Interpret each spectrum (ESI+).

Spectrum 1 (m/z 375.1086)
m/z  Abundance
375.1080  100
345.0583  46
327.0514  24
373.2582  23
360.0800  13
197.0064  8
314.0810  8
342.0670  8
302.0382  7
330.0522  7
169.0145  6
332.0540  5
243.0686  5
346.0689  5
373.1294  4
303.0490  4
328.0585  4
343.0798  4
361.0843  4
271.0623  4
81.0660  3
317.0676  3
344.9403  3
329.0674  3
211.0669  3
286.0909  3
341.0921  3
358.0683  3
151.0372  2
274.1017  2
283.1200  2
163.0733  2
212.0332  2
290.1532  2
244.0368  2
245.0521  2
Ion C19H19O8+, likely [M+H]+ of C19H18O8; structure open. Likely class: Flavonoids. Confidence 0.94. Eluted at 315 s.
Structure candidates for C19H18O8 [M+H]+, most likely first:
- COc1ccc(O)cc1-c1cc(=O)c2c(O)c(OC)c(OC)c(OC)c2o1, p=0.11
- Gardenin D, COc1ccc(-c2cc(=O)c3c(O)c(OC)c(OC)c(OC)c3o2)cc1O, p=0.09
- 8-Methoxycirsilineol, COc1cc(-c2cc(=O)c3c(O)c(OC)c(OC)c(OC)c3o2)ccc1O, p=0.06
- none of these, p=0.74
Peak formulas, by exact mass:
- m/z 151.0372 C8H7O3+
- m/z 163.0733 C10H11O2+
- m/z 197.0064 C8H5O6+ (C11H14O2 lost)
- m/z 303.0490 C15H11O7+ (C4H8O lost)
- m/z 327.0514 C17H11O7+ (C2H8O lost)
- m/z 329.0674 C17H13O7+ (C2H6O lost)
- m/z 343.0798 C18H15O7+ (CH4O lost)
- m/z 345.0583 C17H13O8+ (C2H6 lost)
- m/z 375.1080 C19H19O8+ precursor

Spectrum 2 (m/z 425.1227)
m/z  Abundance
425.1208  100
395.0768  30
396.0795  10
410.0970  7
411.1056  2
Composition C21H22NaO8+; not identified further. A better scan would help confirm this. Eluted at 316 s.

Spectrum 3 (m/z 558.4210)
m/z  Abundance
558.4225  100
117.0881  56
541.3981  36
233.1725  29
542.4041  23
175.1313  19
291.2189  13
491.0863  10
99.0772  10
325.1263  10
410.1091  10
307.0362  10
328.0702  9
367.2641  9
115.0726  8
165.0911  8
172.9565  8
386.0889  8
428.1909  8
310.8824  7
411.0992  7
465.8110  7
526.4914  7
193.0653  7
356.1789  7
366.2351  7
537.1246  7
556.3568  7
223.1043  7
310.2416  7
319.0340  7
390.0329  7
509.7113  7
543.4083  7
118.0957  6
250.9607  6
Composition C27H60NO10+; not identified further. Another ion of the same compound would help confirm this. Eluted at 322 s.

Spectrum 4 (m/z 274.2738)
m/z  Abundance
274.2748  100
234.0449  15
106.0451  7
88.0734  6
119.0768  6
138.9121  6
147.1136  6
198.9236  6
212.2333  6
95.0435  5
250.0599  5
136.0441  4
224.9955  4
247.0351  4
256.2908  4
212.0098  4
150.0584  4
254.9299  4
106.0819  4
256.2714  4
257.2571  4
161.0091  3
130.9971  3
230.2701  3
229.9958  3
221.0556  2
Ion formula probably C16H36NO2+. Eluted at 322 s.

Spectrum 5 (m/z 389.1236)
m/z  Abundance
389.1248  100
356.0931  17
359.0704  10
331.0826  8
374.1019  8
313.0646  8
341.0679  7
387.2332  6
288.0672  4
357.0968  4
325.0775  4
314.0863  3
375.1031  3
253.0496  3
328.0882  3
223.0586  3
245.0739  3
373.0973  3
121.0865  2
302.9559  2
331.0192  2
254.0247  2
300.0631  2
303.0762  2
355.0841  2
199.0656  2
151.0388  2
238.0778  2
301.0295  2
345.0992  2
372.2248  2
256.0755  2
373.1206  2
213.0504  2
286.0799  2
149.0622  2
Ion C20H21O8+, likely [M+H]+ of C20H20O8; structure open. Eluted at 326 s.

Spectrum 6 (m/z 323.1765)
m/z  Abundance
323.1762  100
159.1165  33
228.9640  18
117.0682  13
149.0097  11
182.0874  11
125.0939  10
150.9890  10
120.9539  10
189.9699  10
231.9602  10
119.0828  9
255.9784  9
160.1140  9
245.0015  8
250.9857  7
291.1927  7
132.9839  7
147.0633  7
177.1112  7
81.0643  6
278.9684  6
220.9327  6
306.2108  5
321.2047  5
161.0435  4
Ion formula probably C20H23N2O2+. A better scan would help confirm this. Eluted at 329 s.

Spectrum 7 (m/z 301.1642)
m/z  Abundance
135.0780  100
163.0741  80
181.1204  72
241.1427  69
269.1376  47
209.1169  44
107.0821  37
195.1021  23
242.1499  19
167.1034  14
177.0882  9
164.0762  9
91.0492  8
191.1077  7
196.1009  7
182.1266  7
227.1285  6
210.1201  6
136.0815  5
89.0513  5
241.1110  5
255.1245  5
Ion C15H25O6+, likely [M+H]+ of C15H24O6; structure open. Confidence 0.97. Eluted at 340 s.
Peak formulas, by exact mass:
- m/z 163.0741 C10H11O2+ (C5H14O4 lost)
- m/z 181.1204 C11H17O2+ (C4H8O4 lost)
- m/z 191.1077 C12H15O2+ (C3H10O4 lost)
- m/z 195.1021 C11H15O3+ (C4H10O3 lost)
- m/z 209.1169 C12H17O3+ (C3H8O3 lost)
- m/z 227.1285 C12H19O4+ (C3H6O2 lost)
- m/z 241.1427 C13H21O4+ (C2H4O2 lost)
- m/z 269.1376 C14H21O5+ (CH4O lost)

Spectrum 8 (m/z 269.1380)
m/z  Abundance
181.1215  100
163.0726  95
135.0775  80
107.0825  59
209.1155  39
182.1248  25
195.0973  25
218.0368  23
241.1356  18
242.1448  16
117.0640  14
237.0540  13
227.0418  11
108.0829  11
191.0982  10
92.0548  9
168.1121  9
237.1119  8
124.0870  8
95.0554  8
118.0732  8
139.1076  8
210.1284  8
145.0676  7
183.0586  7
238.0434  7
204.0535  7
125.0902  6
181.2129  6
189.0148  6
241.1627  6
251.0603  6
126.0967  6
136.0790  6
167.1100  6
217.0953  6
Composition C14H21O5+; not identified further. A better scan would help confirm this. Some main peaks are unassigned, so the spectrum may be mixed. Eluted at 342 s.

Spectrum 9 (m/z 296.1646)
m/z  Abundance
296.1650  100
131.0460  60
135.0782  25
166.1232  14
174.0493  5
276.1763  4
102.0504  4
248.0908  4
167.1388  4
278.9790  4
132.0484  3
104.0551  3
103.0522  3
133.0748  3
Ion formula probably C19H22NO2+. A better scan would help confirm this. Eluted at 345 s.

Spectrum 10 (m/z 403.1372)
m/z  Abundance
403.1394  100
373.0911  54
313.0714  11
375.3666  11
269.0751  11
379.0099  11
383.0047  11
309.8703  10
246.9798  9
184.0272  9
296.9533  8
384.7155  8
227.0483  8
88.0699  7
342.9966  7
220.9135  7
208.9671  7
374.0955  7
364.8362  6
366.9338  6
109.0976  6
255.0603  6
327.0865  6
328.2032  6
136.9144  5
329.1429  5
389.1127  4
Ion formula probably C21H23O8+. A better scan would help confirm this. Eluted at 346 s.

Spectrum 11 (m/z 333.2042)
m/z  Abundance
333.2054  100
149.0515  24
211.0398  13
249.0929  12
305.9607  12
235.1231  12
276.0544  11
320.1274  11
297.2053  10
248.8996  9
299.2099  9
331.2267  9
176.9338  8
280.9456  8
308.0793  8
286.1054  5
Ion formula probably C20H29O4+. A better scan would help confirm this. Eluted at 353 s.

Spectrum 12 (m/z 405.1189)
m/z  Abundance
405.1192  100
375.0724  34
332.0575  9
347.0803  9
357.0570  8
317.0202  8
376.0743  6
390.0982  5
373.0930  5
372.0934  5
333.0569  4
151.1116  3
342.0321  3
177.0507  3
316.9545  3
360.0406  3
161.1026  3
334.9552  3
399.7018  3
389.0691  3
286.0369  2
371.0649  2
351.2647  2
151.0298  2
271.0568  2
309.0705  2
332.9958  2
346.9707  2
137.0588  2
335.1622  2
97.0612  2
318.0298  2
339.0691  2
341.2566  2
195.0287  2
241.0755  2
Ion C20H21O9+, likely [M+H]+ of C20H20O9; structure open. Likely class: Flavonoids. Confidence 0.84. Eluted at 359 s.
Structure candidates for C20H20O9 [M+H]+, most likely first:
- 5,4'-Dihydroxy-3,6,7,8,3'-pentamethoxyflavone, COc1cc(-c2oc3c(OC)c(OC)c(OC)c(O)c3c(=O)c2OC)ccc1O, p=0.03
- Gardenin C, COc1cc(-c2cc(=O)c3c(O)c(OC)c(OC)c(OC)c3o2)cc(O)c1OC, p=0.03
- 5,3'-dihydroxy-3,6,7,8,4'-pentamethoxyflavone, COc1ccc(-c2oc3c(OC)c(OC)c(OC)c(O)c3c(=O)c2OC)cc1O, p=0.03
- COc1cc(-c2oc3c(OC)c(OC)c(O)c(OC)c3c(=O)c2OC)ccc1O, p=0.03
- none of these, p=0.88
Peak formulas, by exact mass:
- m/z 137.0588 C8H9O2+
- m/z 151.1116 C10H15O+
- m/z 195.0287 C9H7O5+
- m/z 271.0568 C15H11O5+ (C5H10O4 lost)
- m/z 333.0569 C16H13O8+ (C4H8O lost)
- m/z 339.0691 C15H15O9+ (C5H6 lost)
- m/z 357.0570 C18H13O8+ (C2H8O lost)
- m/z 373.0930 C19H17O8+ (CH4O lost)
- m/z 375.0724 C18H15O9+ (C2H6 lost)
- m/z 405.1192 C20H21O9+ precursor

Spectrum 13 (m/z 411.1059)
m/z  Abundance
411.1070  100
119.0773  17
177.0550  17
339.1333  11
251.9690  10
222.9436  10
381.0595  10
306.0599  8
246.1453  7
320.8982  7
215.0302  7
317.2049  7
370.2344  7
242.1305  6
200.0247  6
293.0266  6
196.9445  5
Composition C20H20NaO8+; not identified further. A better scan would help confirm this. Eluted at 364 s.

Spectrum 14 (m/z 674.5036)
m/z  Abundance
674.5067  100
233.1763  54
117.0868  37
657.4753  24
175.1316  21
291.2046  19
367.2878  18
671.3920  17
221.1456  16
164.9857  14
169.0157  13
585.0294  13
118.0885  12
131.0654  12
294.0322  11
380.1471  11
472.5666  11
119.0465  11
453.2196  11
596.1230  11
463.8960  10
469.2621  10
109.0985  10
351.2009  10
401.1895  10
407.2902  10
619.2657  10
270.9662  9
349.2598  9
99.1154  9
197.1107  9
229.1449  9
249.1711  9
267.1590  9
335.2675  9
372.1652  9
Composition C33H72NO12+; not identified further. Another ion of the same compound would help confirm this. Eluted at 383 s.

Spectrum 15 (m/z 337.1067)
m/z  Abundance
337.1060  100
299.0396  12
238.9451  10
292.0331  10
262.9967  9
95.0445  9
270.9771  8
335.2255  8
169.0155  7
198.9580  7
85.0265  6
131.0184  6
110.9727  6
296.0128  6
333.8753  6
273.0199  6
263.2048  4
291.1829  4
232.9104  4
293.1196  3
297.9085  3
Ion formula probably C18H18NaO5+. Another ion of the same compound would help confirm this. Eluted at 385 s.

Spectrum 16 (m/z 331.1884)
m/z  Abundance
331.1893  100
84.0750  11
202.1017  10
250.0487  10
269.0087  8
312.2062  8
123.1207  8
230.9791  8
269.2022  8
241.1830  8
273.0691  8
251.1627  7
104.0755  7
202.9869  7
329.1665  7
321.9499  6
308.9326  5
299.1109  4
Ion formula probably C18H28NaO4+. Another ion of the same compound would help confirm this. Eluted at 387 s.

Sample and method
Organism or sample type: Citrus sinensis
Mass spectrometer: maXis 4G
Material: leaf
Extract: ethanol (100%)
Dataset: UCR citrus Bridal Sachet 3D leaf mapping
